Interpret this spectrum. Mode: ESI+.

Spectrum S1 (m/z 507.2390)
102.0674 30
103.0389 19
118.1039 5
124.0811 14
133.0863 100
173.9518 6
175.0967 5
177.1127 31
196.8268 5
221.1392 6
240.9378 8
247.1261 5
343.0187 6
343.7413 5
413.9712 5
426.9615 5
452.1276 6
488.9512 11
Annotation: Ranked ion formulas (unconfirmed): C30H35O7+ (score 0.45, explains 48%). Small ions: 133.0863 C6H13O3+, 103.0389 C4H7O3+. Retention 6.2 min.

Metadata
Acquired on: LTQ Velos ETD
This injection: method: lipidomics LC-MS/MS positive mode; run type: pooled QC
Data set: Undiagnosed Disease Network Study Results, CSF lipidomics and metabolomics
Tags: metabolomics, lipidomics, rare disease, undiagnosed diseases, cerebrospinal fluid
